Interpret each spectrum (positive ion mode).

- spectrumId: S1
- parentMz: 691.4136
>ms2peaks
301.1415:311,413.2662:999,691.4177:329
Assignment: Tentative composition C40H60NaO8+. This scan alone may not settle the call. RT 7.9 min.

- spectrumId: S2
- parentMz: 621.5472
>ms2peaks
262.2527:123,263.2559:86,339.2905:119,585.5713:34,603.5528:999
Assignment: Tentative composition C39H73O5+. This scan alone may not settle the call. Some main peaks are unassigned, so the spectrum may be mixed. RT 8.1 min.

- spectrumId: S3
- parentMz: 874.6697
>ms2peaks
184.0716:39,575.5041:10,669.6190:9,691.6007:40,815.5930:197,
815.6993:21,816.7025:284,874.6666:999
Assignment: Tentative composition C50H94NNaO7P+. RT 8.2 min.

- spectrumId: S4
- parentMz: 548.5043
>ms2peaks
107.0489:188 C7H7O+,149.0592:344 C9H9O2+,163.1111:51 C11H15O+,167.0695:172 C9H11O3+,205.1199:31,
419.3523:841 C27H47O3+,475.4138:999 C31H55O3+ (C4H11N lost),531.4822:144,548.5030:832 precursor
Assignment: [M+NH4]+ of C35H62O3; probably Irganox 1076, CCCCCCCCCCCCCCCCCCOC(=O)CCc1cc(C(C)(C)C)c(O)c(C(C)(C)C)c1 or a near isomer. RT 8.2 min.
Structure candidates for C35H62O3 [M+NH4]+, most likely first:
- Irganox 1076, CCCCCCCCCCCCCCCCCCOC(=O)CCc1cc(C(C)(C)C)c(O)c(C(C)(C)C)c1 0.77
- octadecyl 3-(2,3-ditert-butyl-4-hydroxyphenyl)propanoate, CCCCCCCCCCCCCCCCCCOC(=O)CCc1ccc(O)c(C(C)(C)C)c1C(C)(C)C 0.03
- none of these 0.20

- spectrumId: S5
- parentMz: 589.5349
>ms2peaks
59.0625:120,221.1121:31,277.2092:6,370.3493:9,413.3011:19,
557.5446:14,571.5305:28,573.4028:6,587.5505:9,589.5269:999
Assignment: Tentative composition C37H69N2O3+. This ion alone may not settle the call. RT 8.2 min.

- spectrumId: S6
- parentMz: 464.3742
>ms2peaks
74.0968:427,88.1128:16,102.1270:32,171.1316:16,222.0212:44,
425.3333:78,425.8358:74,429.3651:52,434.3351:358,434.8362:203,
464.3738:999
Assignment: Tentative composition C28H50NO4+. This scan alone may not settle the call. RT 8.2 min.

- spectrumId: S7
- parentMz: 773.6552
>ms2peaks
264.2665:58 C18H34N+,392.3799:37,614.6265:246 C42H80NO+,632.6279:735,712.5883:36,
755.6443:115 C44H88N2O5P+ (H2O lost),773.6492:999 precursor
Assignment: Tentatively the lipid PE-Cer 42:1;O2 (C44H89N2O6P, [M+H]+). RT 8.2 min.

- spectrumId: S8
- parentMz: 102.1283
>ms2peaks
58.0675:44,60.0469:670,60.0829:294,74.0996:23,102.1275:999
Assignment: Tentative composition C6H16N+. RT 8.3 min.

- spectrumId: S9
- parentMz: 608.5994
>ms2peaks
224.2361:45 C15H30N+,236.2355:343 C16H30N+,250.2537:51 C17H32N+,254.2497:32,572.5690:82,
590.5856:999 C39H76NO2+ (H2O lost),608.5982:287 precursor
Assignment: Tentatively the lipid Cer 39:1;O2 (C39H77NO3, [M+H]+). RT 8.3 min.

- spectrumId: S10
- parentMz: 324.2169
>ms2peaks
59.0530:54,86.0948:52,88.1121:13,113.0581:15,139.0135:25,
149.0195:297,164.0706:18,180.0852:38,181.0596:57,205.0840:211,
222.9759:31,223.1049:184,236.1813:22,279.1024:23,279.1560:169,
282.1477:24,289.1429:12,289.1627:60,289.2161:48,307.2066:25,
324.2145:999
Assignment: Tentative composition C18H30NO4+. The call may need more than this one scan. RT 8.3 min.

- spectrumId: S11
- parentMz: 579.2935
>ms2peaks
301.1406:999 C16H22NaO4+,579.2906:180 precursor
Assignment: Tentative composition C32H44NaO8+. This scan alone may not settle the call. RT 8.3 min.

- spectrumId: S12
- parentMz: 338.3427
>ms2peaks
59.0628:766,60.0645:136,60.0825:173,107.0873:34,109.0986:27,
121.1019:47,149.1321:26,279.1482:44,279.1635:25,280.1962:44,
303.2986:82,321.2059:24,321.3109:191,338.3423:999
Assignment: Tentative composition C22H44NO+. The call may need more than this one scan. RT 8.3 min.

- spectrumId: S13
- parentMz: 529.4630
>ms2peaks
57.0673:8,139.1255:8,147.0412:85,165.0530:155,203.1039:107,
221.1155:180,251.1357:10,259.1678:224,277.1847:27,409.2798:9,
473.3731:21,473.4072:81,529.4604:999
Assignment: Composition C35H61O3+; not identified further. This scan alone may not settle the call. RT 8.4 min.

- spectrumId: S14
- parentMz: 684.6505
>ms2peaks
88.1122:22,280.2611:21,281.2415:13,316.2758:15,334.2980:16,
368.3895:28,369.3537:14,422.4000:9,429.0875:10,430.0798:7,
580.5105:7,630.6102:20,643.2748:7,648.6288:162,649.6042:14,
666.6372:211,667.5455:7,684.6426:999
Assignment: Ranked ion formulas (unconfirmed): C42H86NO5+ (54% of fragment height). The first would be C42H85NO5 as [M+H]+. Assuming C42H86NO5+: fragment formulas: 666.6372 C42H84NO4+, 648.6288 C42H82NO3+, 368.3895 C24H50NO+, 280.2611 C18H34NO+, 88.1122 C5H14N+. Precursor loses H2O to 666.6372, 2 H2O to 648.6288. RT 8.4 min.

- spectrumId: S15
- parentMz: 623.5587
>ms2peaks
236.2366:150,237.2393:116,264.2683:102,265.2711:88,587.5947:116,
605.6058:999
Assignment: Composition C39H75O5+; not identified further. Some main peaks are unassigned, so the spectrum may be mixed. RT 8.5 min.

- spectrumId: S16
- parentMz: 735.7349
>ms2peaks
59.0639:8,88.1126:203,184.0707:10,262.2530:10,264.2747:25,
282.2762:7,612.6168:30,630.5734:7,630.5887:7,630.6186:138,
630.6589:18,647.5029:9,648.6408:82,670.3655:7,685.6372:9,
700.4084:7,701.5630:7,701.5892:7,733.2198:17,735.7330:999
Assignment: Ranked ion formulas (unconfirmed): C47H95N2O3+ (36% of fragment height). Fragments with one fitting formula: 88.1126 C5H14N+. RT 8.5 min.

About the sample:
This injection: run type: pooled QC; method: QTOF positive mode
Title: Metabolomics Workbench ST000684 - GNPS - Effect of fatty acids on macrophage (wild type versus knockout) lipid levels
Keywords: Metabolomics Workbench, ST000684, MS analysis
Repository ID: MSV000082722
